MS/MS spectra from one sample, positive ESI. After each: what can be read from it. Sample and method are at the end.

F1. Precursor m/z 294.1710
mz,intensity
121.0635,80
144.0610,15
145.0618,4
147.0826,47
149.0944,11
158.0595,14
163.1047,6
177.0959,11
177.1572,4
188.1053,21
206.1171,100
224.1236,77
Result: Ion formula probably C16H24NO4+. (p = 0.79). Eluted at 12.8 min.
Peaks: 121.0635 C8H9O+ loss of C8H15NO3; 149.0944 C10H13O+ loss of C6H11NO3; 158.0595 C10H8NO+ loss of C6H16O3; 188.1053 C12H14NO+ loss of C4H10O3; 206.1171 C12H16NO2+ loss of C4H8O2

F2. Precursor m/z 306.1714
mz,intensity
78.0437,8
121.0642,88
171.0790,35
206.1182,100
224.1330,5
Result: Ion C17H24NO4+, likely [M+H]+ of C17H23NO4; structure open. (p = 0.88). Eluted at 13.0 min.
Candidates for C17H23NO4 [M+H]+, with the chance of each: CC(C)(C)OC(=O)N1CC(Cc2ccccc2)CC1C(=O)O: 0.15; none of these: 0.85
Peaks: 121.0642 C8H9O+ loss of C9H15NO3; 171.0790 C12H11O+ loss of C5H13NO3; 206.1182 C12H16NO2+ loss of C5H8O2

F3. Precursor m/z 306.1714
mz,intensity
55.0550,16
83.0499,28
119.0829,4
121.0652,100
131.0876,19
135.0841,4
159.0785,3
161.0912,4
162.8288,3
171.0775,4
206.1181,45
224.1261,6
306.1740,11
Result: Ion formula probably C17H24NO4+. (p = 0.80). Eluted at 13.1 min.
Peaks: 55.0550 C4H7+; 83.0499 C5H7O+; 121.0652 C8H9O+ loss of C9H15NO3; 131.0876 C10H11+ loss of C7H13NO4; 206.1181 C12H16NO2+ loss of C5H8O2; 224.1261 C12H18NO3+ loss of C5H6O

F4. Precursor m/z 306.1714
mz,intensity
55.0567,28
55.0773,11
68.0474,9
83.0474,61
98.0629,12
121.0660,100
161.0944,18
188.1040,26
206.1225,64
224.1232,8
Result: Ion formula probably C17H24NO4+. (p = 0.80). Eluted at 13.2 min.
Peaks: 83.0474 C5H7O+; 121.0660 C8H9O+ loss of C9H15NO3; 161.0944 C11H13O+ loss of C6H11NO3

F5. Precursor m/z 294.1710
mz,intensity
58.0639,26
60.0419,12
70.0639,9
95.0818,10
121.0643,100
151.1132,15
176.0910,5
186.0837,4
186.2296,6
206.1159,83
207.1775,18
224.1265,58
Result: Ranked ion formulas (unconfirmed): C16H24NO4+, score 0.74. If C16H24NO4+: peaks explained: 224.1265 C12H18NO3+, 206.1159 C12H16NO2+, 176.0910 C7H14NO4+, 151.1132 C10H15O+, 121.0643 C8H9O+, 70.0639 C4H8N+, 58.0639 C3H8N+. Eluted at 13.2 min.

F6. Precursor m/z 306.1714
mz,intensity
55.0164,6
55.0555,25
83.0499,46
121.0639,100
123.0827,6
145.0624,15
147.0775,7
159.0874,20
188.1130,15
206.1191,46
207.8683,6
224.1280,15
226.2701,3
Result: Ion formula probably C17H24NO4+. (p = 0.80). Eluted at 13.3 min.
Peaks: 55.0164 C3H3O+; 55.0555 C4H7+; 83.0499 C5H7O+; 121.0639 C8H9O+ loss of C9H15NO3; 206.1191 C12H16NO2+ loss of C5H8O2; 224.1280 C12H18NO3+ loss of C5H6O

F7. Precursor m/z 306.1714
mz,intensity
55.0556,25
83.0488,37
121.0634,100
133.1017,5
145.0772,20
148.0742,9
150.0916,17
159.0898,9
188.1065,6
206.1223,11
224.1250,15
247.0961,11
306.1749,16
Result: Ion formula probably C17H24NO4+. (p = 0.80). Eluted at 13.4 min.
Peaks: 55.0556 C4H7+; 83.0488 C5H7O+; 121.0634 C8H9O+ loss of C9H15NO3; 133.1017 C10H13+ loss of C7H11NO4; 148.0742 C9H10NO+ loss of C8H14O3; 150.0916 C9H12NO+ loss of C8H12O3; 188.1065 C12H14NO+ loss of C5H10O3; 247.0961 C14H15O4+ loss of C3H9N

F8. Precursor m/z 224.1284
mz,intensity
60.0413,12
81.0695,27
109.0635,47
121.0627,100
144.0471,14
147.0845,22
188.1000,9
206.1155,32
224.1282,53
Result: Ion formula probably C12H18NO3+. Eluted at 13.4 min.

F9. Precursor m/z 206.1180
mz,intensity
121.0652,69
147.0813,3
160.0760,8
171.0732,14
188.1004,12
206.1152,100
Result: Ion C12H16NO2+, likely [M+H]+ of C12H15NO2; structure open. (p = 0.86). Eluted at 13.5 min.
Peaks: 121.0652 C8H9O+ loss of C4H7NO; 160.0760 C10H10NO+ loss of C2H6O

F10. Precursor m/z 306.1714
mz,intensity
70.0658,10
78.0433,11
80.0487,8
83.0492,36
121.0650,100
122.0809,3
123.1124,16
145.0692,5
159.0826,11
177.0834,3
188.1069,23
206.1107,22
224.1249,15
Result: Ion formula probably C17H24NO4+. A better scan would help confirm this. (p = 0.78). Eluted at 13.5 min.
Peaks: 70.0658 C4H8N+; 80.0487 C5H6N+; 83.0492 C5H7O+; 121.0650 C8H9O+ loss of C9H15NO3; 188.1069 C12H14NO+ loss of C5H10O3

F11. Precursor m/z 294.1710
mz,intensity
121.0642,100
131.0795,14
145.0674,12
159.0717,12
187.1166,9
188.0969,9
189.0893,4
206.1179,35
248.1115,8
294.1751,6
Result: Ion formula probably C16H24NO4+. (p = 0.51). Eluted at 13.7 min.
Peaks: 121.0642 C8H9O+ loss of C8H15NO3; 206.1179 C12H16NO2+ loss of C4H8O2

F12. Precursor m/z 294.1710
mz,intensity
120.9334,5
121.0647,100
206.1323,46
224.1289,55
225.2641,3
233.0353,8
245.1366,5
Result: Ranked ion formulas (unconfirmed): C16H24NO4+, score 0.65. If C16H24NO4+: fragment formulas: 224.1289 C12H18NO3+, 121.0647 C8H9O+. Eluted at 13.7 min.

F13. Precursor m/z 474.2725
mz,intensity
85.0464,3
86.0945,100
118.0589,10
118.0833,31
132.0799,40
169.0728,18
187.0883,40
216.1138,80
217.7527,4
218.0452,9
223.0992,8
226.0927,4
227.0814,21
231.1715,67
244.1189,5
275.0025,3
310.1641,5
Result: Ion C24H36N5O5+, likely [M+H]+ of C24H35N5O5; structure open. Class: Polypeptides. (p = 0.95). Eluted at 13.8 min.
Candidates for C24H35N5O5 [M+H]+, with the chance of each: CC(C)CC(NC(=O)C(Cc1c[nH]c2ccccc12)NC(=O)CN)C(=O)NC(C(=O)O)C(C)C (in silico): 0.10; CCC(C)C(NC(=O)C(Cc1c[nH]c2ccccc12)NC(=O)CN)C(=O)NC(C(=O)O)C(C)C (in silico): 0.03; none of these: 0.87
Peaks: 132.0799 C9H10N+; 169.0728 C6H9N4O2+; 187.0883 C11H11N2O+; 216.1138 C12H14N3O+; 227.0814 C13H11N2O2+; 231.1715 C11H23N2O3+

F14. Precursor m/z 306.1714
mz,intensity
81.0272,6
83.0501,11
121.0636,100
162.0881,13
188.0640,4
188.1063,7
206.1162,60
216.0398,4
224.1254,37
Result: Ion formula probably C17H24NO4+. (p = 0.80). Eluted at 13.8 min.
Peaks: 83.0501 C5H7O+; 121.0636 C8H9O+ loss of C9H15NO3; 188.1063 C12H14NO+ loss of C5H10O3; 206.1162 C12H16NO2+ loss of C5H8O2

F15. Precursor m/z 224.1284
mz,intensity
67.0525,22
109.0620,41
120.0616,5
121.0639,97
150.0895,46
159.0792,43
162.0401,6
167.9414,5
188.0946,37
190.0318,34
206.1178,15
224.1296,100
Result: Ion formula probably C12H18NO3+. (p = 0.80). Eluted at 13.8 min.
Peaks: 67.0525 C5H7+ loss of C7H11NO3; 121.0639 C8H9O+ loss of C4H9NO2; 159.0792 C11H11O+ loss of CH7NO2; 206.1178 C12H16NO2+ loss of H2O; 224.1296 C12H18NO3+ precursor

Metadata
Sample origin: Streptomyces sp.
Acquired on: 6530A Q-TOF LC/MS
Strain: CC228A
Latitude and longitude as deposited: 26.59 N, 102.03 W
Data set: Mexican Actinobacterial Isolates
MassIVE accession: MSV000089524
